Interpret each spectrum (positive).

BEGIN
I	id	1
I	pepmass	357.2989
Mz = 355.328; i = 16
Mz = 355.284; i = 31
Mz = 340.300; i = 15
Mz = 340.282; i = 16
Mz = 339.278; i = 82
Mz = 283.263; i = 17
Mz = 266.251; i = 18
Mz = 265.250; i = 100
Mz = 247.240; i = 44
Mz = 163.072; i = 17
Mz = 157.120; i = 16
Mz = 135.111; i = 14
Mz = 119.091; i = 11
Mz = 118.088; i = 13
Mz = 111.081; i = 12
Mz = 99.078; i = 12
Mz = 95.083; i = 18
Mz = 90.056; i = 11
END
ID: Ion formula probably C21H41O4+. It comes off at 7.4 min.

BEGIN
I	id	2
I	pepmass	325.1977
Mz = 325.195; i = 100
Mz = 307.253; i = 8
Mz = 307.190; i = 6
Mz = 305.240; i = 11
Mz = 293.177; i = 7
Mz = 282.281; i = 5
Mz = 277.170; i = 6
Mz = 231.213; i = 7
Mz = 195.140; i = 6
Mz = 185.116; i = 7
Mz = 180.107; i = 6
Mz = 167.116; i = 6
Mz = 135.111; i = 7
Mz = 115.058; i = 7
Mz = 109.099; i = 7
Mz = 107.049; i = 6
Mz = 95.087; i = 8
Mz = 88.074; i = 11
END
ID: Ion formula probably C16H30NaO5+. Another ion of the same compound would help confirm this. It comes off at 7.5 min.

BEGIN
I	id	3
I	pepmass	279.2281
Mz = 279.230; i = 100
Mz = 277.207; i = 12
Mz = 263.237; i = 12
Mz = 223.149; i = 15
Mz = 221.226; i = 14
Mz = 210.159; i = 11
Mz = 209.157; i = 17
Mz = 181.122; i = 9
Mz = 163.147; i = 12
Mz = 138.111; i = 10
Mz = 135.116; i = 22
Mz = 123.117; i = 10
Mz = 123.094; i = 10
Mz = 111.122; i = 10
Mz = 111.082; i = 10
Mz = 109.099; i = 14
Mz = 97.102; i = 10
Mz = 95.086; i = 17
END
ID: Composition C18H31O2+; not identified further. This scan alone may not settle the call. It comes off at 7.5 min.

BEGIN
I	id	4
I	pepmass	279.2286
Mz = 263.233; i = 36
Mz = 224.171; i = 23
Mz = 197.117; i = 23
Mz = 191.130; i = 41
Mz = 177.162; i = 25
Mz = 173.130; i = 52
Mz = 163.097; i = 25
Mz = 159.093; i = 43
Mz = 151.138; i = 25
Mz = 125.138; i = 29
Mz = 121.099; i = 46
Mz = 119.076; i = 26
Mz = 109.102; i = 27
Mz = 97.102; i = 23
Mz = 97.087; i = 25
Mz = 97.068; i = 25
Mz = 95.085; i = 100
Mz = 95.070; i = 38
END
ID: Ion formula probably C18H31O2+. This scan alone may not settle the call. It comes off at 7.5 min.

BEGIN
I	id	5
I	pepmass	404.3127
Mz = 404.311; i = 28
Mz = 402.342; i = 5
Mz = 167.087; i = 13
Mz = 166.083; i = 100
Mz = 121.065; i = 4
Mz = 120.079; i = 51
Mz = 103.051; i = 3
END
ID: Composition C25H42NO3+; not identified further. This scan alone may not settle the call. Some main peaks are unassigned, so the spectrum may be mixed. It comes off at 7.5 min.

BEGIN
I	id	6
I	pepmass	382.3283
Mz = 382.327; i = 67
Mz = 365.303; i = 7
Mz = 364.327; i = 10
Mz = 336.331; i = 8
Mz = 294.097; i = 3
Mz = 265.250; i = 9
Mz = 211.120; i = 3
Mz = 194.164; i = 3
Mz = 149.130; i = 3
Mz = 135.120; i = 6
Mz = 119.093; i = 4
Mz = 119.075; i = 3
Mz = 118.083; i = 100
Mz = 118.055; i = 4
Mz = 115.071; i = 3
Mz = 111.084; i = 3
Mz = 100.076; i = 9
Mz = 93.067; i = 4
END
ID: Composition C23H44NO3+; not identified further. This scan alone may not settle the call. Some main peaks are unassigned, so the spectrum may be mixed. It comes off at 7.5 min.

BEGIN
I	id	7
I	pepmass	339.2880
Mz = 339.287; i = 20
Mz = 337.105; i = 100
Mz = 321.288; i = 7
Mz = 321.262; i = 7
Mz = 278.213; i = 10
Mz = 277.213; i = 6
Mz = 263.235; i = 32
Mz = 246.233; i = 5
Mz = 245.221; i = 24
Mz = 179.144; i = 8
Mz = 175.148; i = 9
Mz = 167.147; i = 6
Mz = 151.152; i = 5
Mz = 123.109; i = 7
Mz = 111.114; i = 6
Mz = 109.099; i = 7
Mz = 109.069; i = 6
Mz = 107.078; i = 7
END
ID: Composition C21H39O3+; not identified further. This scan alone may not settle the call. Some main peaks are unassigned, so the spectrum may be mixed. It comes off at 7.6 min.

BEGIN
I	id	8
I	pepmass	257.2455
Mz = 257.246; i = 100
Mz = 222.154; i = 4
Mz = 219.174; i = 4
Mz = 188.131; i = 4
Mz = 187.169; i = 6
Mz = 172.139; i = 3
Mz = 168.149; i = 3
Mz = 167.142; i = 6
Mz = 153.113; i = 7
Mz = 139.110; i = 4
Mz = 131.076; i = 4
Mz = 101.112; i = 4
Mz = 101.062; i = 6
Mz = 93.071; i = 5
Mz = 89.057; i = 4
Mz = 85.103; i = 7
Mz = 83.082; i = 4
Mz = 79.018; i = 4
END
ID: Composition C16H33O2+; not identified further. This scan alone may not settle the call. It comes off at 7.6 min.

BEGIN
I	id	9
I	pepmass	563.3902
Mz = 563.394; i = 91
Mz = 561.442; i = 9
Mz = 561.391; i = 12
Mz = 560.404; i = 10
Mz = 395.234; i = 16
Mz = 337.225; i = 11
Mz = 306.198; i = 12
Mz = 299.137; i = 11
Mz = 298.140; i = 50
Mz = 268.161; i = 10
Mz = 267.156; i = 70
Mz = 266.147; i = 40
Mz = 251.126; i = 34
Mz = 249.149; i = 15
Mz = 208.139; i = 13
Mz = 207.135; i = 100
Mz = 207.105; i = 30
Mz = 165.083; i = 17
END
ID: Ion formula probably C31H56NaO7+. It comes off at 7.6 min.
Peaks: m/z 207.135 C11H20NaO2+; m/z 267.156 C13H24NaO4+; m/z 337.225 C16H33O7+; m/z 563.394 C31H56NaO7+ precursor

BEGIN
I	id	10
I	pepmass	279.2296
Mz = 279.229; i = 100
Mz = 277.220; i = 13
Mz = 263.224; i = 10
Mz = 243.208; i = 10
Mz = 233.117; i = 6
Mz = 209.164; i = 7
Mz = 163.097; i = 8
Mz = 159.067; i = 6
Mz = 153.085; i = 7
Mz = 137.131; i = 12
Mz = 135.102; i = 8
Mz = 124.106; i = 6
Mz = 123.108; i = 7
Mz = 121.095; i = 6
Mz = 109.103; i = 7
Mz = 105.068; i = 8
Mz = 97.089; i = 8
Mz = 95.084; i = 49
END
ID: Ion formula probably C18H31O2+. This scan alone may not settle the call. It comes off at 7.6 min.

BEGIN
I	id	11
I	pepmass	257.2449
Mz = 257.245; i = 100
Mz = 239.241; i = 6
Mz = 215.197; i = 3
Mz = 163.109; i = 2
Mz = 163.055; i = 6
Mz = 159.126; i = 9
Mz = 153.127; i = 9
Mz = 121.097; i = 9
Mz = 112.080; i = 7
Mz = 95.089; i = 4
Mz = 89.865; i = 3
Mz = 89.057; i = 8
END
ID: Ion formula probably C16H33O2+. This scan alone may not settle the call. It comes off at 7.7 min.

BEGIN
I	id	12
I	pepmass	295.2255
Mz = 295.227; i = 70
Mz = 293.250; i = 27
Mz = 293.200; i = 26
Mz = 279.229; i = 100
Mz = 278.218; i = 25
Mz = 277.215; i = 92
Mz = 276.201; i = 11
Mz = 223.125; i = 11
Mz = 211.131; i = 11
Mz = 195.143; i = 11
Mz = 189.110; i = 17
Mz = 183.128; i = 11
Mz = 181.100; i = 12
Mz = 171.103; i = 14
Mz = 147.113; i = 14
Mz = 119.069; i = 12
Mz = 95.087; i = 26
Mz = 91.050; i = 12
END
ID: Ion formula probably C18H31O3+. It comes off at 7.7 min.

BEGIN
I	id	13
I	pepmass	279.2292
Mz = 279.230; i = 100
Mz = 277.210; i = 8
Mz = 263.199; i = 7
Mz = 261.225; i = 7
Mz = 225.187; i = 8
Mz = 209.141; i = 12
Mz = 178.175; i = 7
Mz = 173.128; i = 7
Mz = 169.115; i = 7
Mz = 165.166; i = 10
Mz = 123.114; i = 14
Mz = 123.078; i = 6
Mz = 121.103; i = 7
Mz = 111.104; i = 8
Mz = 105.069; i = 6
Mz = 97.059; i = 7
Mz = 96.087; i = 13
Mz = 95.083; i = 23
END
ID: Ion formula probably C18H31O2+. This scan alone may not settle the call. It comes off at 7.7 min.

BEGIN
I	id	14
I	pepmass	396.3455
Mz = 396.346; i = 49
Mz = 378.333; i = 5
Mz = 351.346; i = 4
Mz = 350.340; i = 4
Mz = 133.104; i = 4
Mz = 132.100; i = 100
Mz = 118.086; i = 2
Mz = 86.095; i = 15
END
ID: Composition C24H46NO3+; not identified further. This scan alone may not settle the call. Some main peaks are unassigned, so the spectrum may be mixed. It comes off at 7.7 min.

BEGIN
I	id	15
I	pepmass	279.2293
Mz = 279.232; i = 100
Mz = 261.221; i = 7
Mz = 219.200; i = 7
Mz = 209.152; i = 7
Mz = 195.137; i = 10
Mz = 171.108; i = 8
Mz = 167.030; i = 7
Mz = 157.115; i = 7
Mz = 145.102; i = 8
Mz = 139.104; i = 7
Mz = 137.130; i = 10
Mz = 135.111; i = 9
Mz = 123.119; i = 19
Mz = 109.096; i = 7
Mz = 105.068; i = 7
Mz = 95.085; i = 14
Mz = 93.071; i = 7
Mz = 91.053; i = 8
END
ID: Ion formula probably C18H31O2+. This scan alone may not settle the call. It comes off at 7.7 min.

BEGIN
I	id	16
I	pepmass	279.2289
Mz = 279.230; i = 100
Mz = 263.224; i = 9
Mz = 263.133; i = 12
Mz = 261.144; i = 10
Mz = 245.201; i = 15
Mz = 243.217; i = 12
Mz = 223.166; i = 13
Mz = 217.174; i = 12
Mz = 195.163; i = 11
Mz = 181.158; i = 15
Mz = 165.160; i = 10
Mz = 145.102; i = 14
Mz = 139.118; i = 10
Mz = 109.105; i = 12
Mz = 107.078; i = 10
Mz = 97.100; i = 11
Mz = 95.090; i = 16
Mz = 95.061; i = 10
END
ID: Ion formula probably C18H31O2+. This scan alone may not settle the call. It comes off at 7.8 min.

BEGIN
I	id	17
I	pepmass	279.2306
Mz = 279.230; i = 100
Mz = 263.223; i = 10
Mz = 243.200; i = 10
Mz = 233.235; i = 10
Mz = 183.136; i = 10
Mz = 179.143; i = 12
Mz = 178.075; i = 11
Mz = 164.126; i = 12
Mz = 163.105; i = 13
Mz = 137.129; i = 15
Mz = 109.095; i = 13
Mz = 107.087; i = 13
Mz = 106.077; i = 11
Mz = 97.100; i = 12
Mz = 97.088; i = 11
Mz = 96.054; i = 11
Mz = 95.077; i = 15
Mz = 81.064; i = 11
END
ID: Ion formula probably C18H31O2+. It comes off at 7.8 min.

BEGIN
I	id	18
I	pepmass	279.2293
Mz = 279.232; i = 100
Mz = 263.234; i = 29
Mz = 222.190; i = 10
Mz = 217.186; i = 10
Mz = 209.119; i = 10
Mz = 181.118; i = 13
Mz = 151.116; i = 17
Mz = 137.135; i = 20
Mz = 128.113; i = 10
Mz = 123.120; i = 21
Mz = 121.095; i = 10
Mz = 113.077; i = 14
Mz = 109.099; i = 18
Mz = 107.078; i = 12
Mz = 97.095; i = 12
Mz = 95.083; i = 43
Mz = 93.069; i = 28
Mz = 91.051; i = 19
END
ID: Ion formula probably C18H31O2+. This scan alone may not settle the call. Some main peaks are unassigned, so the spectrum may be mixed. It comes off at 7.8 min.

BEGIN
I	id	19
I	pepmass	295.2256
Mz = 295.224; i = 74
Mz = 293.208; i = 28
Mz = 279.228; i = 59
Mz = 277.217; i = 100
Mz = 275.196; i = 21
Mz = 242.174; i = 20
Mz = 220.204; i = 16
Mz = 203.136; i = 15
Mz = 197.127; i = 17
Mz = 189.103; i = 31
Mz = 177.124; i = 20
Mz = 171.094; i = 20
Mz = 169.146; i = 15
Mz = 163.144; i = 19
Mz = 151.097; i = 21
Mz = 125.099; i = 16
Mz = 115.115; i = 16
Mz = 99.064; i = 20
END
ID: Composition C18H31O3+; not identified further. This scan alone may not settle the call. Some main peaks are unassigned, so the spectrum may be mixed. It comes off at 7.8 min.

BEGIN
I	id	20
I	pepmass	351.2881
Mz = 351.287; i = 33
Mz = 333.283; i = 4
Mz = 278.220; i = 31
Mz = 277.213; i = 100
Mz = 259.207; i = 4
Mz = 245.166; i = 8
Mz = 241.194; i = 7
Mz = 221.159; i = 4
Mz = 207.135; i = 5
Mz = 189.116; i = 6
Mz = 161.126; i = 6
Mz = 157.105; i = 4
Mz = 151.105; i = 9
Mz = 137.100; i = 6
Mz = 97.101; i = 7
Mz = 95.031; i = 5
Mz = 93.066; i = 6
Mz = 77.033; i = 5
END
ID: Ion formula probably C22H39O3+. Some main peaks are unassigned, so the spectrum may be mixed. It comes off at 7.8 min.

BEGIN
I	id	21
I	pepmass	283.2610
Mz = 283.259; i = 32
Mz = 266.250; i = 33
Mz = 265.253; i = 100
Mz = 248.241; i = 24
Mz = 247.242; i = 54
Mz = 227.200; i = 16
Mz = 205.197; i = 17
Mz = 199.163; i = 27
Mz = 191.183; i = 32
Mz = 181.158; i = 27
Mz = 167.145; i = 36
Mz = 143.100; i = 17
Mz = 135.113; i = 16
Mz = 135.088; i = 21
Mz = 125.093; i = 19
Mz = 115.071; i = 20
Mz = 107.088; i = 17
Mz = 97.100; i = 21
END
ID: Composition C18H35O2+; not identified further. Some main peaks are unassigned, so the spectrum may be mixed. It comes off at 7.8 min.

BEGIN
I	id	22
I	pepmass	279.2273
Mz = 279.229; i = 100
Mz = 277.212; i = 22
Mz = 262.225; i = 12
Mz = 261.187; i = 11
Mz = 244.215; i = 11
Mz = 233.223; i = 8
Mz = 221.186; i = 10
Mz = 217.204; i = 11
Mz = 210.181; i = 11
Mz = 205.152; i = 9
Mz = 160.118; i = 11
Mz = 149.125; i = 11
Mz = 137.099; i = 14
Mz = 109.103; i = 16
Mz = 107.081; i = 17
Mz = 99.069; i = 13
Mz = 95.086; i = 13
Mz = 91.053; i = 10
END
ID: Mass differences fit CH2O2 to 233.223. Candidate ion formulas, none certain: C13H31N2O4+, score 0.67. The first would be C13H30N2O4 as [M+H]+. Under C13H31N2O4+: main product ions: 233.223 C12H29N2O2+, 221.186 C10H25N2O3+, 109.103 C8H13+, 107.081 C3H11N2O2+, 95.086 C7H11+, 91.053 C7H7+. It comes off at 7.9 min.

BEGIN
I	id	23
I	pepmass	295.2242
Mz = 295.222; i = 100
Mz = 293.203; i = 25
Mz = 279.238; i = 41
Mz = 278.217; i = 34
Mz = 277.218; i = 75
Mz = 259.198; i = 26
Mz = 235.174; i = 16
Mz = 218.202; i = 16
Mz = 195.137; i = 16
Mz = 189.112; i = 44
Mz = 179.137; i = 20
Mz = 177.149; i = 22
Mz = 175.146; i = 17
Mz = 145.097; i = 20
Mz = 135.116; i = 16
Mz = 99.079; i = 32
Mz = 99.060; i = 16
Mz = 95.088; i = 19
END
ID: No annotation. It comes off at 7.9 min.

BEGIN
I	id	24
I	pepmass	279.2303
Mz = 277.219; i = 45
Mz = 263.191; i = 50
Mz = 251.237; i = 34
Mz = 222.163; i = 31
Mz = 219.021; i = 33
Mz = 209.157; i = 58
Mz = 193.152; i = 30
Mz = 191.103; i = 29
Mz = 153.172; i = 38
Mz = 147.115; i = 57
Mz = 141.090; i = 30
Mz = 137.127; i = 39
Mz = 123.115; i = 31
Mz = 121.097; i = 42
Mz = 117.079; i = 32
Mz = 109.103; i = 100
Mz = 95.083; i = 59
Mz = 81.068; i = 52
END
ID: Ion formula probably C18H31O2+. This scan alone may not settle the call. It comes off at 7.9 min.

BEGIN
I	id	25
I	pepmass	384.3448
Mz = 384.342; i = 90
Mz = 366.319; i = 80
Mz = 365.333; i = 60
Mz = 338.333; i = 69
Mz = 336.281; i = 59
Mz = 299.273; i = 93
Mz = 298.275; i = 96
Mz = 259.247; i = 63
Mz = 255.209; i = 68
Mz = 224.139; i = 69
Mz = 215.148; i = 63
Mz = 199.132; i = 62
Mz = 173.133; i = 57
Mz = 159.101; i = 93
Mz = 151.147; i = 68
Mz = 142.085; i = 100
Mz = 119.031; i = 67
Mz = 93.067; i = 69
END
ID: Candidate ion formulas, none certain: C23H46NO3+, score 0.34. It comes off at 7.9 min.

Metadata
Species: Homo sapiens
MS platform: maXis
Run details: clinical group: deceased; treatment: decomposition of donor body outdoors; material: skin swab; extract: 80% methanol; method: reverse phase C18, positive ESI, maXis II
Study: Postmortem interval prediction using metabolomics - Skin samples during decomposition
